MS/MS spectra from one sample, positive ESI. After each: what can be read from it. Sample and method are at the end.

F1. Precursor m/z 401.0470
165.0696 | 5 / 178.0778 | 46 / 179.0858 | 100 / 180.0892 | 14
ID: Formula candidates: C15H17N2O7S2+, score 0.48. The spectrum may be mixed. RT = 485 s Collision energy 55.

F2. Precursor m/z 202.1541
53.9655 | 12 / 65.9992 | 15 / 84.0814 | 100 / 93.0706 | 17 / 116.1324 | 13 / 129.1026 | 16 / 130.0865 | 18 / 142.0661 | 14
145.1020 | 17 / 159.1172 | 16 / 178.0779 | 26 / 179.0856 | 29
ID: Low-mass fragments fit 130.0865 C6H12NO2+, 129.1026 C6H13N2O+, 84.0814 C5H10N+. Possible markers: 84.0814 (lysine or pipecolate immonium). RT = 492 s Collision energy 55.

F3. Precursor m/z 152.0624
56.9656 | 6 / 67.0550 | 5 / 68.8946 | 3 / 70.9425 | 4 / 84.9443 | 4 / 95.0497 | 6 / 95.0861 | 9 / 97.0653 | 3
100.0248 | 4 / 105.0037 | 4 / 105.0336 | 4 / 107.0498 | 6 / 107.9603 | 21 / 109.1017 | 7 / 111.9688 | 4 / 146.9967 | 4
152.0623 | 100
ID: Unknown. RT = 494 s Collision energy 55.

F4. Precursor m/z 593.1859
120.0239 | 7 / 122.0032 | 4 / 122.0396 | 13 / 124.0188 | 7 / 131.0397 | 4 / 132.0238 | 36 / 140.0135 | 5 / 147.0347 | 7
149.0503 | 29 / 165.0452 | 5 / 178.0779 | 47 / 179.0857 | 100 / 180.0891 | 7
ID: Unknown. RT = 505 s Collision energy 55.

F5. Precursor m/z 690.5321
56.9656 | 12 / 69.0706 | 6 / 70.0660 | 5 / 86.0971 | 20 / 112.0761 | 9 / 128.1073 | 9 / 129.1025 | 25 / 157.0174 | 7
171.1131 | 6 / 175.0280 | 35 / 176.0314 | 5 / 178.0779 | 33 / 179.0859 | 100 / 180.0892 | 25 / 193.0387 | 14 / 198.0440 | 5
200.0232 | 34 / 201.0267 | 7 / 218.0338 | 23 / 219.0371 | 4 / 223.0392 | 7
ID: Low-mass fragments fit 171.1131 C8H15N2O2+, 129.1025 C6H13N2O+, 128.1073 C7H14NO+, 112.0761 C6H10NO+, 86.0971 C5H12N+, 69.0706 C5H9+. Possible markers: 86.0971 (leucine or isoleucine immonium). RT = 505 s Collision energy 55.

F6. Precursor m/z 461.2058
70.0660 | 5 C4H8N+ / 84.0815 | 7 C5H10N+ / 178.0779 | 62 C14H10+• / 179.0860 | 100 C14H11+ / 180.0892 | 19 / 304.8625 | 5 / 304.8842 | 6
ID: C25H30N2NaO5+; most likely C25H30N2O5 as [M+Na]+. No structure assigned. Likely class: Fluorenes. This ion alone may not settle the call. RT = 513 s Collision energy 55.

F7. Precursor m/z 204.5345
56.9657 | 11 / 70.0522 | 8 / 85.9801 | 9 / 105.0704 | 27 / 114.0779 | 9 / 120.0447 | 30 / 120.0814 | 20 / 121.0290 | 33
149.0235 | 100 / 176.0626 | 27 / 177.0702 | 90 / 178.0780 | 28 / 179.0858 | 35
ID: Unassigned. RT = 521 s Collision energy 55.

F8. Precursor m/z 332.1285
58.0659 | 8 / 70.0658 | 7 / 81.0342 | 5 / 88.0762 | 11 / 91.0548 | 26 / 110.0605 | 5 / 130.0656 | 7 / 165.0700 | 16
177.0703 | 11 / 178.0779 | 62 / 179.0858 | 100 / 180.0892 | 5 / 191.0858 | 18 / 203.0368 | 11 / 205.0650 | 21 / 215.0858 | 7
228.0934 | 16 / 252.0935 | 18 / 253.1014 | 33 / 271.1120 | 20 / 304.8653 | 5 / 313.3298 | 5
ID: Formula candidates: C21H18NO3+, score 0.83. If C21H18NO3+: fragment formulas: 271.1120 C20H15O+, 253.1014 C20H13+, 215.0858 C17H11+, 205.0650 C15H9O+, 191.0858 C15H11+, 179.0858 C14H11+, 177.0703 C14H9+, 165.0700 C13H9+, 130.0656 C9H8N+, 110.0605 C6H8NO+, 91.0548 C7H7+, 81.0342 C5H5O+, 70.0658 C4H8N+, 58.0659 C3H8N+. RT = 524 s Collision energy 55.

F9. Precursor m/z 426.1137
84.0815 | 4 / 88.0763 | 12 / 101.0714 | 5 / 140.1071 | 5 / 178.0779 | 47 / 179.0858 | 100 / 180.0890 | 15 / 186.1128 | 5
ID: Low-mass fragments fit 140.1071 C8H14NO+, 88.0763 C4H10NO+. RT = 524 s Collision energy 55.

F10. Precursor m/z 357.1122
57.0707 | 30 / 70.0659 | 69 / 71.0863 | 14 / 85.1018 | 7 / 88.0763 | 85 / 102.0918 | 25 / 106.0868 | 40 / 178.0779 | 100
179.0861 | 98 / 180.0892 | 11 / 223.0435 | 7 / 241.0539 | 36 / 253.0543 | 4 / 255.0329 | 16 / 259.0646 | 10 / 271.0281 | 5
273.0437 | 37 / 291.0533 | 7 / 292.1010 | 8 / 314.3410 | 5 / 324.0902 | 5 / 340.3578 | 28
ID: Low-mass fragments fit 106.0868 C4H12NO2+, 102.0918 C5H12NO+, 88.0763 C4H10NO+, 85.1018 C6H13+, 71.0863 C5H11+. Formula candidates: C15H21N2O6S+, score 0.11. RT = 539 s Collision energy 55.

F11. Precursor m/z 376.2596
57.0707 | 100 C4H9+ / 125.0712 | 25 C6H9N2O+ / 126.0553 | 16 C6H8NO2+ / 178.0779 | 13 C14H10+• / 179.0859 | 15 C14H11+ / 208.1447 | 10 C11H18N3O+ / 209.1287 | 56 C11H17N2O2+ / 218.1290 | 24 C12H16N3O+
219.1130 | 12 C12H15N2O2+ / 223.0433 | 14 / 241.0538 | 65 / 255.0329 | 35 / 259.0644 | 19 / 271.0280 | 8 / 273.0436 | 75 / 274.0475 | 7
275.1756 | 45 C16H23N2O2+ / 291.0541 | 15 / 292.2021 | 33 C16H26N3O2+ / 293.1865 | 16 C16H25N2O3+ / 302.1866 | 42 C17H24N3O2+ / 376.2602 | 15 precursor
ID: [M+H]+ of C21H33N3O3; best candidate, uncertain: CC(C)(C)C(=O)Nc1cc(NC(=O)C(C)(C)C)cc(NC(=O)C(C)(C)C)c1. RT = 539 s Collision energy 55.
Candidates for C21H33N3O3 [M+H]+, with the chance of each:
- 68% CC(C)(C)C(=O)Nc1cc(NC(=O)C(C)(C)C)cc(NC(=O)C(C)(C)C)c1
- 32% something else

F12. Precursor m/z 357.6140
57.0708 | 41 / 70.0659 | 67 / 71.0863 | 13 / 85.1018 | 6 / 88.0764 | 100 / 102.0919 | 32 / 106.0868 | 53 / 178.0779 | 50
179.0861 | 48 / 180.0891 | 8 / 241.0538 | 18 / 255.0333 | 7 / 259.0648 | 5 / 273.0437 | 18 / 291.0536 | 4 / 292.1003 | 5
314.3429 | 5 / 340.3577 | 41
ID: Low-mass fragments fit 106.0868 C4H12NO2+, 102.0919 C5H12NO+, 88.0764 C4H10NO+, 85.1018 C6H13+. The spectrum may be mixed. RT = 539 s Collision energy 55.

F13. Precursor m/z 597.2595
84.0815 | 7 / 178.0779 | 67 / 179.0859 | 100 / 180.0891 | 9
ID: Low-mass fragments fit 84.0815 C5H10N+. RT = 541 s Collision energy 55.

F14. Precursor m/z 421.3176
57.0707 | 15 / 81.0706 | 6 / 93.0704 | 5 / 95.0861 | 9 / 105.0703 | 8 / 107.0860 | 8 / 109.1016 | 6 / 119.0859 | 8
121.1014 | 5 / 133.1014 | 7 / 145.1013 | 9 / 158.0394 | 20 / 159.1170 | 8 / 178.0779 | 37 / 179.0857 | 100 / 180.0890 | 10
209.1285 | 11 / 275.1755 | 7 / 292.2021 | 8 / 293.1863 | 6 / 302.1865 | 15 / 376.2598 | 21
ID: Formula candidates: C23H41N4O3+, score 0.57. Top candidate: [M+H]+ of C23H40N4O3. If C23H41N4O3+: fragments: 376.2598 C21H34N3O3+, 293.1863 C16H25N2O3+, 292.2021 C16H26N3O2+, 275.1755 C16H23N2O2+, 209.1285 C11H17N2O2+, 179.0857 C14H11+, 159.1170 C12H15+, 145.1013 C11H13+, 133.1014 C10H13+, 121.1014 C9H13+, 119.0859 C9H11+, 109.1016 C8H13+, 107.0860 C8H11+, 105.0703 C8H9+, 95.0861 C7H11+, 93.0704 C7H9+, 81.0706 C6H9+, 57.0707 C4H9+. The spectrum may be mixed. RT = 542 s Collision energy 55.

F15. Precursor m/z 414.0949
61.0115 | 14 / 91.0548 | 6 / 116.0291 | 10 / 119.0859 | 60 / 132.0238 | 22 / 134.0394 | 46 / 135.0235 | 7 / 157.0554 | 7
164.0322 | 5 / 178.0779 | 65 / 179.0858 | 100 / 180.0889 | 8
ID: Low-mass fragments fit 119.0859 C9H11+, 91.0548 C7H7+. RT = 545 s Collision energy 55.

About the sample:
Organism or sample type: Bacteroides thetaiotaomicron
Acquired on: Thermo Q-Exactive HF
This injection: strain: ATCC 29148; material: microbial cells; time: 24 h; treatment: 13C-labelled inulin tracer; method: Fmoc-derivatization-LC-HRMS
Data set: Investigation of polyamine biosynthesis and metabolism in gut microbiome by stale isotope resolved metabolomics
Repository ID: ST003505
